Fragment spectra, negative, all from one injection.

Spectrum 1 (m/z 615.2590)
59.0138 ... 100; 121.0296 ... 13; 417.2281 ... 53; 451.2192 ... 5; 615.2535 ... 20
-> Small ions: 59.0138 C2H3O2-. Formula candidates: C29H44O12P- (95% of fragment height). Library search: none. Energy setting: 27.5.

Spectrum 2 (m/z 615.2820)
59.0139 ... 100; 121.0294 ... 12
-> Ion formula probably C33H43O11-. Energy setting: 27.5.
Annotated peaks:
- 59.0139 C2H3O2-
- 121.0294 C7H5O2-

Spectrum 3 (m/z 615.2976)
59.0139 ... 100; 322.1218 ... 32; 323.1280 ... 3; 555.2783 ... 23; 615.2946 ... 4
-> Ion formula probably C38H39N4O4-. Energy setting: 27.5.
Annotated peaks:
- 59.0139 C2H3O2-
- 615.2946 precursor

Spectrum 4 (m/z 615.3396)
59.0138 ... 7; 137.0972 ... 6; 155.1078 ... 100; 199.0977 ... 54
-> Formula candidates: C31H51O12- (100% of fragment height). Under C31H51O12-: fragments: 199.0977 C10H15O4-, 155.1078 C9H15O2-, 137.0972 C9H13O-, 59.0138 C2H3O2-. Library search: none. Energy setting: 27.5.

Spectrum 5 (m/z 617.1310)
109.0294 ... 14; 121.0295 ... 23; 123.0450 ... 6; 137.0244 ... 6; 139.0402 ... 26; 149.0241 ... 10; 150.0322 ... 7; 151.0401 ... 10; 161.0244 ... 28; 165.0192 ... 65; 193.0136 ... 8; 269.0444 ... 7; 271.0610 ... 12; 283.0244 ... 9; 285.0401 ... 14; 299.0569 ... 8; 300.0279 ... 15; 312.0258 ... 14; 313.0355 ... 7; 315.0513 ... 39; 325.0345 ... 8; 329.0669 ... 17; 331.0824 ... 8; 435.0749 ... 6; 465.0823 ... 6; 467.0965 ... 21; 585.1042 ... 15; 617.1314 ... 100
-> Ion formula probably C32H25O13-. Energy setting: 27.5.
Annotated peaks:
- 109.0294 C6H5O2-
- 121.0295 C7H5O2-
- 123.0450 C7H7O2-
- 137.0244 C7H5O3-
- 139.0402 C7H7O3-
- 149.0241 C8H5O3-
- 150.0322 C8H6O3-•
- 151.0401 C8H7O3-
- 161.0244 C9H5O3-
- 165.0192 C8H5O4-
- 193.0136 C9H5O5-
- 271.0610 C15H11O5-
- 285.0401 C15H9O6-
- 299.0569 C16H11O6-
- 300.0279 C15H8O7-•
- 313.0355 C16H9O7-
- 315.0513 C16H11O7-
- 329.0669 C17H13O7-
- 331.0824 C17H15O7-
- 465.0823 C24H17O10- (C8H8O3 lost)
- 585.1042 C31H21O12- (CH4O lost)
- 617.1314 precursor

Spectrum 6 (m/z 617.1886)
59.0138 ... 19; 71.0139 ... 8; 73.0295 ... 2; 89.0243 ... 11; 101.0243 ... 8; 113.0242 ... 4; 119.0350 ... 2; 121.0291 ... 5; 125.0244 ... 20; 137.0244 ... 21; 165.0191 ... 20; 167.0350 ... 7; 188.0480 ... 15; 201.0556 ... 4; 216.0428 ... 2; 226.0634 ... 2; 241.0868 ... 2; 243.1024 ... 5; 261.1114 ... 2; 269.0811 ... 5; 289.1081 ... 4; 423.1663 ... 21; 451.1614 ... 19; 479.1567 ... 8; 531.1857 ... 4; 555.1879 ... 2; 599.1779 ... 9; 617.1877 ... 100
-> Ion formula probably C30H33O14-. Energy setting: 27.5.
Annotated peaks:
- 59.0138 C2H3O2-
- 71.0139 C3H3O2-
- 73.0295 C3H5O2-
- 89.0243 C3H5O3-
- 101.0243 C4H5O3-
- 113.0242 C5H5O3-
- 119.0350 C4H7O4-
- 121.0291 C7H5O2-
- 125.0244 C6H5O3-
- 137.0244 C7H5O3-
- 165.0191 C8H5O4-
- 167.0350 C8H7O4-
- 188.0480 C11H8O3-•
- 201.0556 C12H9O3-
- 216.0428 C12H8O4-•
- 241.0868 C15H13O3-
- 243.1024 C15H15O3-
- 289.1081 C16H17O5-
- 423.1663 C21H27O9- (C9H6O5 lost)
- 451.1614 C22H27O10- (C8H6O4 lost)
- 479.1567 C23H27O11- (C7H6O3 lost)
- 555.1879 C29H31O11- (CH2O3 lost)
- 599.1779 C30H31O13- (H2O lost)
- 617.1877 precursor

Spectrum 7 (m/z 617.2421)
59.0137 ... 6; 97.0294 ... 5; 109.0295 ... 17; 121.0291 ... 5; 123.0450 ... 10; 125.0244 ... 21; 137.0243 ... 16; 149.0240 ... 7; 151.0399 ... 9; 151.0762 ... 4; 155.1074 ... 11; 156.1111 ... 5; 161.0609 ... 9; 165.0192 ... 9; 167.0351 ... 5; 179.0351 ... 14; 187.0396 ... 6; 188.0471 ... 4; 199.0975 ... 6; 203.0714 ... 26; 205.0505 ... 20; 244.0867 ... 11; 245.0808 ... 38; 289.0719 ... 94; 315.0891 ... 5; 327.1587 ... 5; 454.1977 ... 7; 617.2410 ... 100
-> Small ions: 155.1074 C9H15O2-, 151.0399 C8H7O3-, 125.0244 C6H5O3-, 123.0450 C7H7O2-, 121.0291 C7H5O2-, 109.0295 C6H5O2-, 59.0137 C2H3O2-. Formula: undetermined. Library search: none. Energy setting: 27.5.

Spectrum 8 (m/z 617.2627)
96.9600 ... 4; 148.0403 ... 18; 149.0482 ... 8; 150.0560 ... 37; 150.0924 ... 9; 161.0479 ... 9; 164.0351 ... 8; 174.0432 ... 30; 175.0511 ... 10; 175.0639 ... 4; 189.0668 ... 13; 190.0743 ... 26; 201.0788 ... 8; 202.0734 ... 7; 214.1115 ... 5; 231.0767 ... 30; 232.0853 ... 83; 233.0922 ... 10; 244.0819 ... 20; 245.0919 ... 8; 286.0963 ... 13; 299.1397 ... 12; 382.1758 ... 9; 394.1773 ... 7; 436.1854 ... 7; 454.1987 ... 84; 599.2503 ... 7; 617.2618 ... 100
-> Ion formula probably C33H37N4O8-. Energy setting: 27.5.
Annotated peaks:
- 148.0403 C8H6NO2-
- 150.0560 C8H8NO2-
- 150.0924 C9H12NO-
- 161.0479 C7H5N4O-
- 164.0351 C8H6NO3-
- 174.0432 C9H6N2O2-•
- 175.0511 C9H7N2O2-
- 189.0668 C10H9N2O2-
- 190.0743 C10H10N2O2-•
- 201.0788 C10H9N4O-
- 232.0853 C12H12N2O3-•
- 286.0963 C15H14N2O4-•
- 299.1397 C17H19N2O3-
- 382.1758 C18H26N2O7-•
- 394.1773 C22H24N3O4-
- 454.1987 C24H28N3O6- (C9H9NO2 lost)
- 599.2503 C33H35N4O7- (H2O lost)
- 617.2618 precursor

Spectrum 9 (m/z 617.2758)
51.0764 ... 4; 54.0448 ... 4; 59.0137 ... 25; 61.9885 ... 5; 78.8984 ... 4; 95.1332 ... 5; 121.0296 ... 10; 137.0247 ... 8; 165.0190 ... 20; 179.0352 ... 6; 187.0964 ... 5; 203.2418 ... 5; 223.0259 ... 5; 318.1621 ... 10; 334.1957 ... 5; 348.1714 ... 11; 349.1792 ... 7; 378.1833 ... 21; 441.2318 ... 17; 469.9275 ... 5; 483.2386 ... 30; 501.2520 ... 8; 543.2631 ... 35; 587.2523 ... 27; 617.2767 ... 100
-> Small ions: 165.0190 C8H5O4-, 59.0137 C2H3O2-. Formula: undetermined. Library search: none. Energy setting: 27.5.

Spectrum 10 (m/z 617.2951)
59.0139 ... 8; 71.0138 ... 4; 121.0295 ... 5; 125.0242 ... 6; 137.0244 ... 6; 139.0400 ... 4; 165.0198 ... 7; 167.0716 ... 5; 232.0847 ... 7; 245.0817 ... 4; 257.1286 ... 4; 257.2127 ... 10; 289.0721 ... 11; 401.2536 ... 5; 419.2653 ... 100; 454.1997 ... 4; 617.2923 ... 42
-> Small ions: 125.0242 C6H5O3-, 59.0139 C2H3O2-. Formula: undetermined. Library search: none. Energy setting: 27.5.

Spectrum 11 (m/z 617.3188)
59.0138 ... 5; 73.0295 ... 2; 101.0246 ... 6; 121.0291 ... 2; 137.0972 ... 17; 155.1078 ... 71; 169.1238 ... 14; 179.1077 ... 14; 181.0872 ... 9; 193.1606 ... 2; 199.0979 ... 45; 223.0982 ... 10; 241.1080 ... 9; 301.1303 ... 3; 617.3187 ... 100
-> Formula candidates: C30H49O13- (90% of fragment height); C31H45N4O9- (90% of fragment height). If right, neutral C29H48O11, [M+HCOO]-. Under C30H49O13-: peaks explained: 241.1080 C12H17O5-, 223.0982 C12H15O4-, 199.0979 C10H15O4-, 181.0872 C10H13O3-, 179.1077 C11H15O2-, 169.1238 C10H17O2-, 155.1078 C9H15O2-, 137.0972 C9H13O-, 101.0246 C4H5O3-, 59.0138 C2H3O2-. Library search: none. Energy setting: 27.5.

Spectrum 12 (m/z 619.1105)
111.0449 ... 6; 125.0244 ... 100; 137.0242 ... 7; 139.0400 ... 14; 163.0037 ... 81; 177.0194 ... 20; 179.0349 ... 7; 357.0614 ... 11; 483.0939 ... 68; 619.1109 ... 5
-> Ion formula probably C31H23O14-. Energy setting: 27.5.
Annotated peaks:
- 111.0449 C6H7O2-
- 125.0244 C6H5O3-
- 137.0242 C7H5O3-
- 139.0400 C7H7O3-
- 177.0194 C9H5O4-
- 179.0349 C9H7O4-
- 357.0614 C18H13O8-
- 483.0939 C24H19O11- (C7H4O3 lost)
- 619.1109 precursor

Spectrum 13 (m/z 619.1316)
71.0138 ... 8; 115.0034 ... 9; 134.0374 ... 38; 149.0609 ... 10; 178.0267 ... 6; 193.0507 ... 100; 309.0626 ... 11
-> Small ions: 115.0034 C4H3O4-, 71.0138 C3H3O2-. Formula: undetermined. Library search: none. Energy setting: 27.5.

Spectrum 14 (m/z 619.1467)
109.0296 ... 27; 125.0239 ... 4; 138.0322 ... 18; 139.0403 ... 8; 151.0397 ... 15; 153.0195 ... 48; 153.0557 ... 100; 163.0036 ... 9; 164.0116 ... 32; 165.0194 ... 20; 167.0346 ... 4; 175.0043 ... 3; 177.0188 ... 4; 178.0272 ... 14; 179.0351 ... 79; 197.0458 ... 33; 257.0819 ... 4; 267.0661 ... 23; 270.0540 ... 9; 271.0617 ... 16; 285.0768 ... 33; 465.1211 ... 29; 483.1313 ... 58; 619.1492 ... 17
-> Ion formula probably C32H27O13-. Energy setting: 27.5.
Annotated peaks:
- 109.0296 C6H5O2-
- 125.0239 C6H5O3-
- 138.0322 C7H6O3-•
- 139.0403 C7H7O3-
- 151.0397 C8H7O3-
- 153.0195 C7H5O4-
- 153.0557 C8H9O3-
- 165.0194 C8H5O4-
- 167.0346 C8H7O4-
- 177.0188 C9H5O4-
- 178.0272 C9H6O4-•
- 179.0351 C9H7O4-
- 197.0458 C9H9O5-
- 257.0819 C15H13O4-
- 267.0661 C16H11O4-
- 271.0617 C15H11O5-
- 285.0768 C16H13O5-
- 483.1313 C25H23O10- (C7H4O3 lost)
- 619.1492 precursor

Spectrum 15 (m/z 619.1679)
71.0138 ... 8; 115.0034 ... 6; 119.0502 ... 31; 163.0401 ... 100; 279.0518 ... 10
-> Formula candidates: C29H31O15- (78% of fragment height). If right, neutral C29H32O15, [M-H]-. Under C29H31O15-: fragment formulas: 279.0518 C13H11O7-, 163.0401 C9H7O3-, 119.0502 C8H7O-, 115.0034 C4H3O4-, 71.0138 C3H3O2-. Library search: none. Energy setting: 27.5.

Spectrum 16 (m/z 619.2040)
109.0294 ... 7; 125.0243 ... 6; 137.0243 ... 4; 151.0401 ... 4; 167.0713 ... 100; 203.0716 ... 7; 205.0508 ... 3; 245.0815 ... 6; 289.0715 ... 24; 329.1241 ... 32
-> Ion formula probably C30H35O14-. Energy setting: 27.5.
Annotated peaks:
- 109.0294 C6H5O2-
- 125.0243 C6H5O3-
- 167.0713 C9H11O3-
- 203.0716 C12H11O3-
- 245.0815 C14H13O4-
- 289.0715 C15H13O6-
- 329.1241 C15H21O8-

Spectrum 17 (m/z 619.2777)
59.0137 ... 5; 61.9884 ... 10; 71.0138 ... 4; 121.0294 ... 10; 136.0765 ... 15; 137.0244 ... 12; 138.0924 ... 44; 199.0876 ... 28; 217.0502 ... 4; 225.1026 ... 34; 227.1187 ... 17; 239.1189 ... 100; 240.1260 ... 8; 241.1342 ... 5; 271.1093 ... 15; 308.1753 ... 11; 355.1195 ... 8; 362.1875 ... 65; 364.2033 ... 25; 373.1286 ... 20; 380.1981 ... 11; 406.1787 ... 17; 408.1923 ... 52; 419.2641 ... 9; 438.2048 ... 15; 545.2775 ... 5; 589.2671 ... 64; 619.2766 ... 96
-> Losses from the precursor: CH2O to 589.2671. Small ions: 138.0924 C8H12NO-, 136.0765 C8H10NO-, 121.0294 C7H5O2-. Formula candidates: C33H39N4O8- (91% of fragment height). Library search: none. Energy setting: 27.5.

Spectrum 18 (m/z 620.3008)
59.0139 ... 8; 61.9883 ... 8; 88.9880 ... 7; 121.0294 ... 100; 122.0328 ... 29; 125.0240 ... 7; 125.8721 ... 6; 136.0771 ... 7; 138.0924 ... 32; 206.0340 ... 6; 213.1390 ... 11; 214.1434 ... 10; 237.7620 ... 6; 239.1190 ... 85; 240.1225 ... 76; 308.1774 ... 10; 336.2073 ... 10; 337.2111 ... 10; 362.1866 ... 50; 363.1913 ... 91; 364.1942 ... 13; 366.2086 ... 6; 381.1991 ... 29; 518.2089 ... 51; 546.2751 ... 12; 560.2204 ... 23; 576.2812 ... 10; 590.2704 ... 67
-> Small ions: 138.0924 C8H12NO-, 136.0771 C8H10NO-, 59.0139 C2H3O2-. Formula: undetermined. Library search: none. Energy setting: 27.5.

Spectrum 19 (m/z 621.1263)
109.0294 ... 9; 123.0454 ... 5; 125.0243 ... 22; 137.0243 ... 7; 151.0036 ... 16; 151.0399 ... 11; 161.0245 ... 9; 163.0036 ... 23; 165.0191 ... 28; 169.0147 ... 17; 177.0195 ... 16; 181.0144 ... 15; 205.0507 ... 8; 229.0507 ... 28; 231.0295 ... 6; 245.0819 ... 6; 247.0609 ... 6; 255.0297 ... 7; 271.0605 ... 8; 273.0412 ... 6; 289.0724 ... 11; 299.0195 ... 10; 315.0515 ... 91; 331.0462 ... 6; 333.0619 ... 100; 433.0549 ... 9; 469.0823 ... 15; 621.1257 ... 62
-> Ion formula probably C31H25O14-. Energy setting: 27.5.
Annotated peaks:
- 109.0294 C6H5O2-
- 123.0454 C7H7O2-
- 125.0243 C6H5O3-
- 137.0243 C7H5O3-
- 151.0399 C8H7O3-
- 161.0245 C9H5O3-
- 165.0191 C8H5O4-
- 169.0147 C7H5O5-
- 177.0195 C9H5O4-
- 181.0144 C8H5O5-
- 205.0507 C11H9O4-
- 229.0507 C13H9O4-
- 231.0295 C12H7O5-
- 245.0819 C14H13O4-
- 247.0609 C13H11O5-
- 271.0605 C15H11O5-
- 273.0412 C14H9O6-
- 289.0724 C15H13O6-
- 315.0515 C16H11O7-
- 331.0462 C16H11O8-
- 333.0619 C16H13O8-
- 621.1257 precursor

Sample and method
Source given for the study: Taxus wallichiana var. chinensis
Acquired on: Q Exactive
Data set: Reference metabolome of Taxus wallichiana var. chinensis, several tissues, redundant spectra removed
